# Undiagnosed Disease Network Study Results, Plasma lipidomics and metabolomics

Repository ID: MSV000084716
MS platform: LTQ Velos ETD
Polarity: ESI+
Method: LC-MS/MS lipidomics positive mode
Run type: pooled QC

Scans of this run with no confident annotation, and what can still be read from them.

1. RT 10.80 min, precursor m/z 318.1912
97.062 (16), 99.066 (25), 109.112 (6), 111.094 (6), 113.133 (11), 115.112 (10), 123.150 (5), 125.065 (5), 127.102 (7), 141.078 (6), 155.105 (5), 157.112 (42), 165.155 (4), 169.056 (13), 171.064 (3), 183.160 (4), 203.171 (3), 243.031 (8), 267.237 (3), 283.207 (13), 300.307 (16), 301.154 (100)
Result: Composition C15H28NO6+; not identified further. A better scan would help confirm this.

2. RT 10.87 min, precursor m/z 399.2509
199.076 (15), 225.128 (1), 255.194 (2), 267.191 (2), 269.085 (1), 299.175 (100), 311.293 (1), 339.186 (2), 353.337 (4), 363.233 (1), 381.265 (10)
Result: Best ion formula, uncertain: C18H40O7P+. A better scan would help confirm this.

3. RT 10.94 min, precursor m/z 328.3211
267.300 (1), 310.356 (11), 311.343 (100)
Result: Best ion formula, uncertain: C20H42NO2+. Much of the strong signal is not assigned to this ion.

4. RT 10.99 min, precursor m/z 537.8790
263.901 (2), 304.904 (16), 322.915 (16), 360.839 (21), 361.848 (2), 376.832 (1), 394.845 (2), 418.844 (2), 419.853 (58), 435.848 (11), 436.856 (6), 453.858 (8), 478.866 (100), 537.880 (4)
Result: Likely inorganic or metal-containing ion. Confidence 0.80.

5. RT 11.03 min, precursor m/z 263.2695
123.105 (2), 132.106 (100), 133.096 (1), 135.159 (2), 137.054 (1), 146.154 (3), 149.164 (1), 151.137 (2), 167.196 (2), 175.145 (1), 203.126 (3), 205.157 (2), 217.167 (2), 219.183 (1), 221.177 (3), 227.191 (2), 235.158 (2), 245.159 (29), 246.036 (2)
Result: Best ion formula, uncertain: C14H35N2O2+. A better scan would help confirm this. Much of the strong signal is not assigned to this ion.

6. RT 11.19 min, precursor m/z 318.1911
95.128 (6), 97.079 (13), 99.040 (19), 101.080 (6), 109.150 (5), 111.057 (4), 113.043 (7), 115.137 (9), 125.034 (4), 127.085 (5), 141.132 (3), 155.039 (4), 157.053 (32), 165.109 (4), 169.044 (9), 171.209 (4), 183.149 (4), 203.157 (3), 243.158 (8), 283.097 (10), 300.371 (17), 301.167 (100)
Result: Composition C15H28NO6+; not identified further. A better scan would help confirm this.

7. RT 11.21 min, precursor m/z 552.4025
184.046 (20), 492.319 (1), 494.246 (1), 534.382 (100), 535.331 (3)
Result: Best ion formula, uncertain: C28H59NO7P+. Much of the strong signal is not assigned to this ion.

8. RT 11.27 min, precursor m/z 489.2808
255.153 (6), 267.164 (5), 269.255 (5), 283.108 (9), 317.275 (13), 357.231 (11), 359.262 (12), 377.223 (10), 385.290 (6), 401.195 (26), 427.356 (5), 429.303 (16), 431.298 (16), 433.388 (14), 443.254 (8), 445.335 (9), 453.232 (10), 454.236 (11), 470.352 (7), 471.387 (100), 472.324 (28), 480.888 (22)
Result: Best ion formula, uncertain: C26H42NaO7+. A better scan would help confirm this.

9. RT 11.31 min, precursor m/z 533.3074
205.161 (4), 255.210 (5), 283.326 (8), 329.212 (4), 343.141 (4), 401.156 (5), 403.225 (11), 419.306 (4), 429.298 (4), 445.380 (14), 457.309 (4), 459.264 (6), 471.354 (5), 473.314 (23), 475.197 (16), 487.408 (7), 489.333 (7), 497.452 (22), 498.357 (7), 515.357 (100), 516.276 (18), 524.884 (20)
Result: Best ion formula, uncertain: C28H46NaO8+. A better scan would help confirm this.

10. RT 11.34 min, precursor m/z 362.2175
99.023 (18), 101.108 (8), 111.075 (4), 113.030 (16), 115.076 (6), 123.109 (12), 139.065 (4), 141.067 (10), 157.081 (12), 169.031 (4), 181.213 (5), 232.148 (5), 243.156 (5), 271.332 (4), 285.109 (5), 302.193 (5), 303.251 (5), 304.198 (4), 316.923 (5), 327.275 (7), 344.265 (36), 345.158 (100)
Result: Composition C17H32NO7+; not identified further. A better scan would help confirm this.

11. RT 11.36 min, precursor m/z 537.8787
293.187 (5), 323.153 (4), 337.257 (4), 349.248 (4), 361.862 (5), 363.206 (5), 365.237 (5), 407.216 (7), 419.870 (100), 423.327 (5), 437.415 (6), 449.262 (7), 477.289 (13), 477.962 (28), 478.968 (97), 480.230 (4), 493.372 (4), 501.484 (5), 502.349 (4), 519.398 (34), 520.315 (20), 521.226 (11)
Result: Likely inorganic or metal-containing ion. A better scan would help confirm this. Confidence 0.78.

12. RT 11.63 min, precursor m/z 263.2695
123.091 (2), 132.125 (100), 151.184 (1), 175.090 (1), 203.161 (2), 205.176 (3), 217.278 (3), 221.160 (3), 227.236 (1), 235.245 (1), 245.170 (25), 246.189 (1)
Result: Best ion formula, uncertain: C14H35N2O2+. A better scan would help confirm this. Confidence 0.73.

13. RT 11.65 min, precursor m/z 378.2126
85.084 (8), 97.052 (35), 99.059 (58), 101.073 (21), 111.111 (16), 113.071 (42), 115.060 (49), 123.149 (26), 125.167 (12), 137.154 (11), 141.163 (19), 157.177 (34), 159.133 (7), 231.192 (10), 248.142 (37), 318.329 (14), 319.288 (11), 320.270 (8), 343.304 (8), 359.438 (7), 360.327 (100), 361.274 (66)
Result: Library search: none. No confident formula. By mass alone: 141.163 C10H21+, 113.071 C5H9N2O+.

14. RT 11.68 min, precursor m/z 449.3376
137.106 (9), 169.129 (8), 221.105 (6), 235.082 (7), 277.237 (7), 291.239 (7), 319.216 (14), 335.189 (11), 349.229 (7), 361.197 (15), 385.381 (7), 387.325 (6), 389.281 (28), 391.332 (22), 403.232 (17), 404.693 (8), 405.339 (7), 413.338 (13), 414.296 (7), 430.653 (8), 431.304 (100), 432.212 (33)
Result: Best ion formula, uncertain: C26H45N2O4+. A better scan would help confirm this. Confidence 0.80.
Peak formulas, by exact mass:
431.304 C26H41NO4+•
391.332 C24H43N2O2+
389.281 C23H37N2O3+
277.237 C15H33O4+

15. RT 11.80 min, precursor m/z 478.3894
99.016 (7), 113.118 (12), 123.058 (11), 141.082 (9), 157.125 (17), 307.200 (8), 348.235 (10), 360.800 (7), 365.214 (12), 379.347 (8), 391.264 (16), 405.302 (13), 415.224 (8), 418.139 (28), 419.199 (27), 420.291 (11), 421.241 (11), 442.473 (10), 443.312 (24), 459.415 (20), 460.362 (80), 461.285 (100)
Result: Best ion formula, uncertain: C29H52NO4+. A better scan would help confirm this. Much of the strong signal is not assigned to this ion.

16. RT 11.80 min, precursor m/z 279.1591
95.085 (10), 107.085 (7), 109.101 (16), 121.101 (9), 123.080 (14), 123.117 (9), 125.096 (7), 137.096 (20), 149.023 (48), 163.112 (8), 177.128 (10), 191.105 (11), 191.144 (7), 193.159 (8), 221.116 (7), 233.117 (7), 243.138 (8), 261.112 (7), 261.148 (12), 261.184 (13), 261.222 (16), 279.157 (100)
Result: Likely formula C16H22O4 ([M+H]+, ion C16H23O4+). Confidence 0.84.
Possible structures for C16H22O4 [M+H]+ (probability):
Dibutyl phthalate, CCCCOC(=O)c1ccccc1C(=O)OCCCC (0.12)
not listed (0.88)
Peak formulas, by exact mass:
279.157 C16H23O4+ precursor
261.148 C16H21O3+
243.138 C16H19O2+
233.117 C14H17O3+
193.159 C13H21O+
191.144 C13H19O+
177.128 C12H17O+
163.112 C11H15O+
149.023 C8H5O3+
137.096 C9H13O+
125.096 C8H13O+
123.117 C9H15+
123.080 C8H11O+
121.101 C9H13+
109.101 C8H13+
107.085 C8H11+
95.085 C7H11+

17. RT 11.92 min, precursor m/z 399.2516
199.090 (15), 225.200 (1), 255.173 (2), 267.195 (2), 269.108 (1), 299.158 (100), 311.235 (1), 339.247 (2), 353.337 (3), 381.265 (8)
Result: Composition C18H40O7P+; not identified further. A better scan would help confirm this. Much of the strong signal is not assigned to this ion.

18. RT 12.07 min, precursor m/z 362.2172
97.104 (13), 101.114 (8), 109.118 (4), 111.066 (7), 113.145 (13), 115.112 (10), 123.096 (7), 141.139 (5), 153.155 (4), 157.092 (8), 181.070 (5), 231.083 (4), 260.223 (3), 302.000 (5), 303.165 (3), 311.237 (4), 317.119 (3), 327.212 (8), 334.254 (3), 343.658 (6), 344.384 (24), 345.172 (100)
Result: Composition C17H32NO7+; not identified further. A better scan would help confirm this.

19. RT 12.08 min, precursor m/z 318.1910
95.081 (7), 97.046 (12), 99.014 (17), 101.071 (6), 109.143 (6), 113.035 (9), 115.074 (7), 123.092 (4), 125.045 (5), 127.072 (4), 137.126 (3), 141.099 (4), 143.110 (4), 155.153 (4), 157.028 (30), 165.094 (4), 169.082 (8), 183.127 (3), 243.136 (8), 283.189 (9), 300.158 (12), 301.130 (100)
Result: Composition C15H28NO6+; not identified further. A better scan would help confirm this. Much of the strong signal is not assigned to this ion.

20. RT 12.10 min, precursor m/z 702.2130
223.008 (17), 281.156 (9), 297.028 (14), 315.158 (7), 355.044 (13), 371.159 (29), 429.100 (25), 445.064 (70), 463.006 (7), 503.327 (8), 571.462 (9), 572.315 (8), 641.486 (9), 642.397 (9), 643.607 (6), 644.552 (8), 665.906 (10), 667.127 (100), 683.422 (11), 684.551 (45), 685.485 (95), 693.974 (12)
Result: Likely siloxane background ion. A better scan would help confirm this. Confidence 0.93.

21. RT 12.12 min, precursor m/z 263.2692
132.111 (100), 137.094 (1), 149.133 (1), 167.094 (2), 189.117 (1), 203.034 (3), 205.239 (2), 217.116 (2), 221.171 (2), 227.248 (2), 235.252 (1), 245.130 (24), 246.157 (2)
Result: Best ion formula, uncertain: C14H35N2O2+. A better scan would help confirm this. Much of the strong signal is not assigned to this ion.

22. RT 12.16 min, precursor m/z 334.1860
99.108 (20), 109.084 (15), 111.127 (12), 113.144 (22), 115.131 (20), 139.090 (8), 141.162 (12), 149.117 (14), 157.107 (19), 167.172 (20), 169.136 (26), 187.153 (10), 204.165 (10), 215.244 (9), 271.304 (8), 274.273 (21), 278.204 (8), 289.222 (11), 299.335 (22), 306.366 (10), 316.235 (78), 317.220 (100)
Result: Composition C15H28NO7+; not identified further. A better scan would help confirm this.
